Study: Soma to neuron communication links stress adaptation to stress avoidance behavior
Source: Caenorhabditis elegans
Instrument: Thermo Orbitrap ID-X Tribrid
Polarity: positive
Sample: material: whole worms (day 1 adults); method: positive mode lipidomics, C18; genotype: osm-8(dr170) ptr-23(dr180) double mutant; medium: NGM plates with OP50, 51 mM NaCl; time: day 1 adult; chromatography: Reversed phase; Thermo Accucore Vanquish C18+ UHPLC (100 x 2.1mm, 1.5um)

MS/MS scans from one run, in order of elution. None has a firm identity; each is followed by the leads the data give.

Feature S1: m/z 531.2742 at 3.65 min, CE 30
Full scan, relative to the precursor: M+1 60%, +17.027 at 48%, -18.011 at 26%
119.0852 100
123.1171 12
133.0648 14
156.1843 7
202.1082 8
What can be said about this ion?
Small ions: 123.1171 C9H15+, 119.0852 C9H11+.

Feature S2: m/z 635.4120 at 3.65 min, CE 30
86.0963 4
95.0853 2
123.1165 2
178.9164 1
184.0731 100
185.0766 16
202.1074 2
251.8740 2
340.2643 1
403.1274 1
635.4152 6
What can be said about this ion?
Tentatively the lipid PS 26:0 (C32H62NO10P, [M+H-H2O]+). The selected precursor is its M+1 isotope peak. Confidence 0.67.

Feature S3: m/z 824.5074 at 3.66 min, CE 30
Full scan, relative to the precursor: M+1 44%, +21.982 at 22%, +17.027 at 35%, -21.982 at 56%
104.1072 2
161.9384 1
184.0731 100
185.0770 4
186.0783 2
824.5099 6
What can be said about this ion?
Best ion formula, uncertain: C44H75NO11P+. Likely class: Glycerophospholipids. Confidence 0.81.
Structure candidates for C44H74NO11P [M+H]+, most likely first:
  CCC=CCC=CCC=CCC=CCCCCC(=O)OCC(COP(=O)([O-])OCC[N+](C)(C)C)OC(=O)CC=CCC1C(O)CC(O)C1C=CC(O)CCCCC (0.09)
  CCC=CCC=CCC=CCC=CCCCCC(=O)OC(COC(=O)CC=CCC1C(O)CC(O)C1C=CC(O)CCCCC)COP(=O)([O-])OCC[N+](C)(C)C (0.08)
  none of these (0.83)

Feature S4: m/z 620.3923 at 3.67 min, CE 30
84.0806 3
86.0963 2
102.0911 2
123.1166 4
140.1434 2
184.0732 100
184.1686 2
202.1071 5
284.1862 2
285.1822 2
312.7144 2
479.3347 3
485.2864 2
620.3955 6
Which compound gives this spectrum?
Best ion formula, uncertain: C31H59NO9P+. The spectrum may be mixed.

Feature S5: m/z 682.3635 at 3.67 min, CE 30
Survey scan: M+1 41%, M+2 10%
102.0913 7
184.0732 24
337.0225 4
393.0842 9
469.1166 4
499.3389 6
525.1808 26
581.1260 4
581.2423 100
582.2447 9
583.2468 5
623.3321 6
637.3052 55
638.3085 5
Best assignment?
Neutral losses: C2H7N to 637.3052. Small ions: 102.0913 C5H12NO+. Candidate ion formulas, none certain: C44H48N3O4+, score 0.15.

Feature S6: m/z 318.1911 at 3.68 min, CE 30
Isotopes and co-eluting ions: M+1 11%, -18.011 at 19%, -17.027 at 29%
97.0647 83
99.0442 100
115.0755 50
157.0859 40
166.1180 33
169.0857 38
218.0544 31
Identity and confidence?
C15H28NO6+; most likely C15H24O6 as [M+NH4]+. No structure assigned. Confidence 0.88.

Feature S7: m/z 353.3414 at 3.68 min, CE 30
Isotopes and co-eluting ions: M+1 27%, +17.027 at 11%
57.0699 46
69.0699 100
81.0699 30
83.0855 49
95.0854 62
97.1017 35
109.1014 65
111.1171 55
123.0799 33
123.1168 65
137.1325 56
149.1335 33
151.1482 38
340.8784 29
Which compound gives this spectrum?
C23H45O2+; most likely C23H44O2 as [M+H]+. No structure assigned. Confidence 0.85.

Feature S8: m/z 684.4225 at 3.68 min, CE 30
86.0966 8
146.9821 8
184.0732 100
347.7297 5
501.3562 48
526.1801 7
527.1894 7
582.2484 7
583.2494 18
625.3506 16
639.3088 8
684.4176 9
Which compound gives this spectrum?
Best ion formula, uncertain: C34H64NNaO9P+. This ion alone may not settle the call. Confidence 0.69. The spectrum may be mixed.
